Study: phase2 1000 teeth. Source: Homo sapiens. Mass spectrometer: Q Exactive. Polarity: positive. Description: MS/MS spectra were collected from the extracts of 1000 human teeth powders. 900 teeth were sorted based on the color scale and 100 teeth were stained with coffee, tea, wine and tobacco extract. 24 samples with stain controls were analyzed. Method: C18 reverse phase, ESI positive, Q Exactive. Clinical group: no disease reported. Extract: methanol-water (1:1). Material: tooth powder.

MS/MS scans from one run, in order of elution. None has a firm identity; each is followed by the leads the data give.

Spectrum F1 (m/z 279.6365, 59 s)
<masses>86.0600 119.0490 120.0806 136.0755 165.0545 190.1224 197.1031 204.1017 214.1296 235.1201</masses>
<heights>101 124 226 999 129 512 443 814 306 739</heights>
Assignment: Unassigned.

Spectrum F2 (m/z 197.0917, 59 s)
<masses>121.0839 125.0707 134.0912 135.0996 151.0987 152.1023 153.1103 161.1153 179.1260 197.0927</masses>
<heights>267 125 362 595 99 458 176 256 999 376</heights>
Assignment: Tentative composition C9H13N2O3+.

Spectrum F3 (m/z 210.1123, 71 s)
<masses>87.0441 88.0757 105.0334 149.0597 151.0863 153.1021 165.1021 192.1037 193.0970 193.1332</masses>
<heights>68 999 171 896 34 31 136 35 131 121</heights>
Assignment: Tentatively N,N-bis(2-hydroxyethyl)benzamide, O=C(c1ccccc1)N(CCO)CCO (C11H15NO3, [M+H]+). Class: Benzene and substituted derivatives. (p = 0.58).
Possible structures for C11H15NO3 [M+H]+ (probability): 0.58 N,N-bis(2-hydroxyethyl)benzamide, O=C(c1ccccc1)N(CCO)CCO; 0.42 none of these
Fragment ions: 149.0597 C9H9O2+ (loss of C2H7NO); 105.0334 C7H5O+; 88.0757 C4H10NO+; 87.0441 C4H7O2+

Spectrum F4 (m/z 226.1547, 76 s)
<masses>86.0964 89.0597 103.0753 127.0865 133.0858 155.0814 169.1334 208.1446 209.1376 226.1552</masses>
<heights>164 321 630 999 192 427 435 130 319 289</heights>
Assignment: C11H20N3O2+; most likely C11H19N3O2 as [M+H]+. No structure assigned. Class: Carboxylic acids and derivatives. (p = 0.82).
Possible structures for C11H19N3O2 [M+H]+ (probability): 0.10 NCC(=O)N1CCCC1C(=O)N1CCCC1 (in silico); 0.90 none of these
Fragment ions: 226.1552 C11H20N3O2+ (precursor); 208.1446 C11H18N3O+ (loss of H2O); 169.1334 C9H17N2O+ (loss of C2H3NO); 155.0814 C7H11N2O2+ (loss of C4H9N); 127.0865 C6H11N2O+ (loss of C5H9NO); 103.0753 C5H11O2+; 86.0964 C5H12N+

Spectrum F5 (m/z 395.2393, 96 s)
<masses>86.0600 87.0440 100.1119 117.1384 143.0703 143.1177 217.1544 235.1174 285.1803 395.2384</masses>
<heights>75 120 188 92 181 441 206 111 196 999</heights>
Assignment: By mass alone: 117.1384 C6H17N2+, 100.1119 C6H14N+, 87.0440 C4H7O2+, 86.0600 C4H8NO+. Tentative formulas, best first: C17H35N2O8+, score 0.29; C18H31N6O4+, score 0.10.

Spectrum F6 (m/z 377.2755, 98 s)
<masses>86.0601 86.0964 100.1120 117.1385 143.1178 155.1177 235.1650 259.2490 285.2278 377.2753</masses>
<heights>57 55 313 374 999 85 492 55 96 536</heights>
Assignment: By mass alone: 117.1385 C6H17N2+, 100.1120 C6H14N+, 86.0964 C5H12N+, 86.0601 C4H8NO+. Tentative formulas, best first: C17H37N4O5+, score 0.13.

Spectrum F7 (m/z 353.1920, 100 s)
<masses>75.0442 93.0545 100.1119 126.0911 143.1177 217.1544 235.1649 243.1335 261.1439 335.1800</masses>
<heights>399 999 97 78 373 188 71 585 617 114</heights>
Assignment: Tentative formulas, best first: C14H29N2O8+, score 0.59. The first would be C14H28N2O8 as [M+H]+. If C14H29N2O8+: main product ions: 335.1800 C14H27N2O7+, 261.1439 C11H21N2O5+, 243.1335 C11H19N2O4+, 235.1649 C10H23N2O4+, 217.1544 C10H21N2O3+, 143.1177 C7H15N2O+, 126.0911 C7H12NO+, 100.1119 C6H14N+, 93.0545 C3H9O3+, 75.0442 C3H7O2+.

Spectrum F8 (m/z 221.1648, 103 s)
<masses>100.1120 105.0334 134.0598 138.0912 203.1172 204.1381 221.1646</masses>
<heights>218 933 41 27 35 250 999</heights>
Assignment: Tentatively N-(6-aminohexyl)benzamide, NCCCCCCNC(=O)c1ccccc1 (C13H20N2O, [M+H]+). Class: Benzene and substituted derivatives. (p = 0.55).
Possible structures for C13H20N2O [M+H]+ (probability): 0.55 N-(6-aminohexyl)benzamide, NCCCCCCNC(=O)c1ccccc1; 0.45 none of these
Fragment ions: 221.1646 C13H21N2O+ (precursor); 204.1381 C13H18NO+ (loss of NH3); 134.0598 C8H8NO+ (loss of C5H13N); 105.0334 C7H5O+; 100.1120 C6H14N+

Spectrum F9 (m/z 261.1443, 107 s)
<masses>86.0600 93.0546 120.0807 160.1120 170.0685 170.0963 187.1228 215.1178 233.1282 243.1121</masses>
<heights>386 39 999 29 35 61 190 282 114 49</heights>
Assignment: Tentative composition C11H21N2O5+. A better scan would help confirm this. (p = 0.86).
Fragment ions: 120.0807 C8H10N+; 86.0600 C4H8NO+

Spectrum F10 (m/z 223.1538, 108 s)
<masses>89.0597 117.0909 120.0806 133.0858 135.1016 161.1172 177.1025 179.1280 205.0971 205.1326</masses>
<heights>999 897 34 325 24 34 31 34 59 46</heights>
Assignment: Tentatively 3,6,9,12-Tetraoxatetradecan-1-ol, CCOCCOCCOCCOCCO (C10H22O5, [M+H]+). Class: Organooxygen compounds. (p = 0.55).
Possible structures for C10H22O5 [M+H]+ (probability): 0.55 3,6,9,12-Tetraoxatetradecan-1-ol, CCOCCOCCOCCOCCO; 0.45 none of these
Fragment ions: 133.0858 C6H13O3+ (loss of C4H10O2); 117.0909 C6H13O2+; 89.0597 C4H9O2+

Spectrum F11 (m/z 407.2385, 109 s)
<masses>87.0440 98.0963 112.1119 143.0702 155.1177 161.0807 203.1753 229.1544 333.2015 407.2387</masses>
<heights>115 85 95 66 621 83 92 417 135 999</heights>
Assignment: Tentative formulas, best first: C18H35N2O8+, score 0.61. The first would be C18H34N2O8 as [M+H]+. If C18H35N2O8+: main product ions: 333.2015 C15H29N2O6+, 229.1544 C11H21N2O3+, 203.1753 C10H23N2O2+, 161.0807 C7H13O4+, 155.1177 C8H15N2O+, 143.0702 C7H11O3+, 112.1119 C7H14N+, 98.0963 C6H12N+, 87.0440 C4H7O2+.

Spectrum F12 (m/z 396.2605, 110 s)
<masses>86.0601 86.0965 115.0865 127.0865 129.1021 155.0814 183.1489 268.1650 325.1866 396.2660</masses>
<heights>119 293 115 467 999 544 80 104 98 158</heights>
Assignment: C19H34N5O4+; most likely C19H33N5O4 as [M+H]+. No structure assigned. (p = 0.72).
Fragment ions: 325.1866 C15H25N4O4+ (loss of C4H9N); 268.1650 C13H22N3O3+; 183.1489 C10H19N2O+; 155.0814 C7H11N2O2+; 129.1021 C6H13N2O+; 127.0865 C6H11N2O+; 115.0865 C5H11N2O+; 86.0965 C5H12N+; 86.0601 C4H8NO+

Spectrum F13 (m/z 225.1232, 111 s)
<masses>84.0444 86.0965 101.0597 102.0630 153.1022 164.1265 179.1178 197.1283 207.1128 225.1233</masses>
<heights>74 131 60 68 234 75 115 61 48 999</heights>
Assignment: Tentative composition C11H17N2O3+. (p = 0.78).
Fragment ions: 225.1233 C11H17N2O3+ (precursor); 207.1128 C11H15N2O2+ (loss of H2O); 197.1283 C10H17N2O2+ (loss of CO); 179.1178 C10H15N2O+ (loss of CH2O2); 153.1022 C8H13N2O+ (loss of C3H4O2); 101.0597 C5H9O2+; 86.0965 C5H12N+; 84.0444 C4H6NO+

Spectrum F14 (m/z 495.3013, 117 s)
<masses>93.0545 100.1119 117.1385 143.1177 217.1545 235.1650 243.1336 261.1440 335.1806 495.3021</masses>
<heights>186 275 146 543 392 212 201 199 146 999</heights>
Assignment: By mass alone: 117.1385 C6H17N2+, 100.1119 C6H14N+, 93.0545 C3H9O3+.

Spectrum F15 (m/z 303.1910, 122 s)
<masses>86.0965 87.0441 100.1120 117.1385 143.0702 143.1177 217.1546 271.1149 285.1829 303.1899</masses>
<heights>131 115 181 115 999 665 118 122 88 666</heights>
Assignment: C14H27N2O5+; most likely C14H26N2O5 as [M+H]+. No structure assigned. (p = 0.85).
Fragment ions: 303.1899 C14H27N2O5+ (precursor); 217.1546 C10H21N2O3+ (loss of C4H6O2); 143.1177 C7H15N2O+; 143.0702 C7H11O3+; 117.1385 C6H17N2+; 100.1120 C6H14N+; 87.0441 C4H7O2+; 86.0965 C5H12N+

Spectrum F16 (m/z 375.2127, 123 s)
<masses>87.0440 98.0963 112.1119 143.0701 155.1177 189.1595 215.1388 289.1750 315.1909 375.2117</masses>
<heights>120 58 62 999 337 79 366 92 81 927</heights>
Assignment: Tentative formulas, best first: C17H31N2O7+, score 0.59. The first would be C17H30N2O7 as [M+H]+. If C17H31N2O7+: fragments: 315.1909 C15H27N2O5+, 289.1750 C13H25N2O5+, 215.1388 C10H19N2O3+, 189.1595 C9H21N2O2+, 155.1177 C8H15N2O+, 143.0701 C7H11O3+, 112.1119 C7H14N+, 98.0963 C6H12N+, 87.0440 C4H7O2+.

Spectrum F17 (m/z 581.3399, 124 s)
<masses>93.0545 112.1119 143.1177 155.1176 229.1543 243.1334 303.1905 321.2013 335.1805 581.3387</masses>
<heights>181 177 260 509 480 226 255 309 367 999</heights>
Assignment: By mass alone: 112.1119 C7H14N+, 93.0545 C3H9O3+.

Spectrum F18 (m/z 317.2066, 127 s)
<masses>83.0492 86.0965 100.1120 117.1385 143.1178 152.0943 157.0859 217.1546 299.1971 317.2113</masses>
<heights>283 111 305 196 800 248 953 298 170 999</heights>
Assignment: Neutral losses: H2O to 299.1971. Tentative formulas, best first: C15H29N2O5+, score 0.88. The first would be C15H28N2O5 as [M+H]+. If C15H29N2O5+: fragments: 299.1971 C15H27N2O4+, 217.1546 C10H21N2O3+, 157.0859 C8H13O3+, 143.1178 C7H15N2O+, 117.1385 C6H17N2+, 100.1120 C6H14N+, 86.0965 C5H12N+, 83.0492 C5H7O+.

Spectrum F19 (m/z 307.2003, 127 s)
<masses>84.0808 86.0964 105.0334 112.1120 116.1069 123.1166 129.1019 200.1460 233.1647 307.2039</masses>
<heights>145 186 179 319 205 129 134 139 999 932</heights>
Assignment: By mass alone: 123.1166 C9H15+, 112.1120 C7H14N+, 86.0964 C5H12N+, 84.0808 C5H10N+. Often a marker: 86.0964 (leucine or isoleucine immonium); isomers are possible. Tentative formulas, best first: C17H27N2O3+, score 0.26.

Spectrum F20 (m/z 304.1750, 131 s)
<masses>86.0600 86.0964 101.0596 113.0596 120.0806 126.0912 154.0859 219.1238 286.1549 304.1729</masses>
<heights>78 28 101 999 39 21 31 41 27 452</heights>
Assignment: C14H26NO6+; most likely C14H22O6 as [M+NH4]+. No structure assigned. (p = 0.71).
Possible structures for C14H22O6 [M+NH4]+ (probability): 0.48 C=C(C)C(=O)OCCOCCOCCOC(=O)C(=C)C; 0.52 none of these
Fragment ions: 304.1729 C14H26NO6+ (precursor); 219.1238 C10H19O5+ (loss of C4H7NO); 113.0596 C6H9O2+; 101.0596 C5H9O2+

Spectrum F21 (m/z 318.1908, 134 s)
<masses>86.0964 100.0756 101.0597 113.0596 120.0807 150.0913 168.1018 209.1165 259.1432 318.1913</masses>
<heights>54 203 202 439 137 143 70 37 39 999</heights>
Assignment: Tentative composition C15H28NO6+. The call may need more than this one scan. (p = 0.73).
Fragment ions: 318.1913 C15H28NO6+ (precursor); 209.1165 C12H17O3+; 168.1018 C9H14NO2+; 150.0913 C9H12NO+; 113.0596 C6H9O2+; 101.0597 C5H9O2+

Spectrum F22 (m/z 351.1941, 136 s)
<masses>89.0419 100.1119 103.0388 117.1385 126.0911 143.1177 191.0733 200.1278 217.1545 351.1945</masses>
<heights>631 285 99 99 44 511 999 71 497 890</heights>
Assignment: Tentative composition C15H31N2O5S+. (p = 0.60).
Fragment ions: 351.1945 C15H31N2O5S+ (precursor); 217.1545 C10H21N2O3+; 200.1278 C10H18NO3+; 191.0733 C8H15O3S+; 143.1177 C7H15N2O+; 126.0911 C7H12NO+; 117.1385 C6H17N2+; 103.0388 C4H7O3+; 100.1119 C6H14N+; 89.0419 C4H9S+

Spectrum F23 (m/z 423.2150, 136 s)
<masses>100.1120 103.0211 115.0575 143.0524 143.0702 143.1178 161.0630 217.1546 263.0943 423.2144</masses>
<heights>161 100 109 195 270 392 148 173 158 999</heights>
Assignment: By mass alone: 100.1120 C6H14N+. Tentative formulas, best first: C18H35N2O7S+, score 0.47.

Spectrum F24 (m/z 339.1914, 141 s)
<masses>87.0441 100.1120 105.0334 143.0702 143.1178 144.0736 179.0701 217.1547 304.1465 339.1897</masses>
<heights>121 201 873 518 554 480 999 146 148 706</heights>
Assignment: Tentative composition C17H27N2O5+. (p = 0.58).
Fragment ions: 339.1897 C17H27N2O5+ (precursor); 217.1547 C10H21N2O3+; 179.0701 C10H11O3+; 143.1178 C7H15N2O+; 143.0702 C7H11O3+; 105.0334 C7H5O+; 100.1120 C6H14N+; 87.0441 C4H7O2+

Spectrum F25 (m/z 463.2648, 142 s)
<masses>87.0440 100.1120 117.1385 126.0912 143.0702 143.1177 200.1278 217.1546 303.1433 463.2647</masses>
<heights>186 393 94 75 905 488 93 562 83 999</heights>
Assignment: Tentative formulas, best first: C21H39N2O9+, score 0.59. The first would be C21H38N2O9 as [M+H]+. If C21H39N2O9+: assigned ions: 303.1433 C14H23O7+, 217.1546 C10H21N2O3+, 200.1278 C10H18NO3+, 143.1177 C7H15N2O+, 143.0702 C7H11O3+, 126.0912 C7H12NO+, 117.1385 C6H17N2+, 100.1120 C6H14N+, 87.0440 C4H7O2+.

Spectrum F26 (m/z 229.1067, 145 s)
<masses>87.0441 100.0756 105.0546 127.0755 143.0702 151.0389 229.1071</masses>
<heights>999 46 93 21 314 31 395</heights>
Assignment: C11H17O5+; most likely C11H16O5 as [M+H]+. No structure assigned. A better scan would help confirm this. (p = 0.73).
Fragment ions: 229.1071 C11H17O5+ (precursor); 143.0702 C7H11O3+ (loss of C4H6O2); 105.0546 C4H9O3+; 87.0441 C4H7O2+

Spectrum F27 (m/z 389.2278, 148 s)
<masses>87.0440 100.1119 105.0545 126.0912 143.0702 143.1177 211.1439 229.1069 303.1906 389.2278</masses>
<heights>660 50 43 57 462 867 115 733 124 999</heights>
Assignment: By mass alone: 100.1119 C6H14N+, 87.0440 C4H7O2+. Tentative formulas, best first: C18H33N2O7+, score 0.32.

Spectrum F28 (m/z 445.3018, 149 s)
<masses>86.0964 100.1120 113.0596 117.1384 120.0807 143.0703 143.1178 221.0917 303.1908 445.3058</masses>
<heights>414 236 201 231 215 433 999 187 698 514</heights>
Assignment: By mass alone: 120.0807 C8H10N+, 117.1384 C6H17N2+, 100.1120 C6H14N+, 86.0964 C5H12N+. Often a marker: 120.0807 (phenylalanine immonium), 86.0964 (leucine or isoleucine immonium); isomers are possible.

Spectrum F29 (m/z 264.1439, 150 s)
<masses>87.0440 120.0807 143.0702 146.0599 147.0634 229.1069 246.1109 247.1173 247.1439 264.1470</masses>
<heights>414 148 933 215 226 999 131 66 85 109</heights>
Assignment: Tentative composition C11H22NO6+. (p = 0.58).
Fragment ions: 264.1470 C11H22NO6+ (precursor); 247.1173 C11H19O6+ (loss of NH3); 229.1069 C11H17O5+ (loss of H2O + NH3); 146.0599 C9H8NO+; 143.0702 C7H11O3+; 120.0807 C8H10N+; 87.0440 C4H7O2+

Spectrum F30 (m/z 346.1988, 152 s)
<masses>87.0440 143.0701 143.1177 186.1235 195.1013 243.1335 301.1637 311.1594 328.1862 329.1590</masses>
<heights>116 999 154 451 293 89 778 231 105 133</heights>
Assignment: By mass alone: 87.0440 C4H7O2+. Tentative formulas, best first: C15H28N3O6+, score 0.33.

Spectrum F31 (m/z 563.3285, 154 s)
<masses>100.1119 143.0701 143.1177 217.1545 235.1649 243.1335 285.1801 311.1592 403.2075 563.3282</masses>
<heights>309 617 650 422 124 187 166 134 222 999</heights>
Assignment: By mass alone: 100.1119 C6H14N+. Tentative formulas, best first: C30H47N2O8+, score 0.12.

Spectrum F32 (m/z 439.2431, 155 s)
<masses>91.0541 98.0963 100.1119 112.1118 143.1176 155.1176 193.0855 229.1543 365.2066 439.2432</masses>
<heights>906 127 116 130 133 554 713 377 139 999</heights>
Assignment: Tentative composition C22H35N2O7+. (p = 0.63).
Possible structures for C22H34N2O7 [M+H]+ (probability): 0.19 CC(C)(C)OC(=O)NC(CC(O)CNC(=O)OCc1ccccc1)C(=O)OC(C)(C)C; 0.81 none of these
Fragment ions: 439.2432 C22H35N2O7+ (precursor); 365.2066 C19H29N2O5+ (loss of C3H6O2); 229.1543 C11H21N2O3+; 193.0855 C11H13O3+; 155.1176 C8H15N2O+; 143.1176 C7H15N2O+; 112.1118 C7H14N+; 100.1119 C6H14N+; 98.0963 C6H12N+; 91.0541 C7H7+

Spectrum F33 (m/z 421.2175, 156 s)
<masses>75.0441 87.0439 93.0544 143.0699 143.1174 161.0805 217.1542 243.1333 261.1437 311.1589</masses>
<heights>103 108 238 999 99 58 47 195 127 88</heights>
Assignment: Tentative formulas, best first: C18H33N2O9+, score 0.63. The first would be C18H32N2O9 as [M+H]+. If C18H33N2O9+: main product ions: 311.1589 C15H23N2O5+, 261.1437 C11H21N2O5+, 243.1333 C11H19N2O4+, 217.1542 C10H21N2O3+, 161.0805 C7H13O4+, 143.1174 C7H15N2O+, 143.0699 C7H11O3+, 93.0544 C3H9O3+, 87.0439 C4H7O2+, 75.0441 C3H7O2+.

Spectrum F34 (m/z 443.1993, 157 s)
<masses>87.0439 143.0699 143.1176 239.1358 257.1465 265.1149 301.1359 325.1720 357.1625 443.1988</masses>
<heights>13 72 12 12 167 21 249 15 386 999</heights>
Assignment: Unknown.
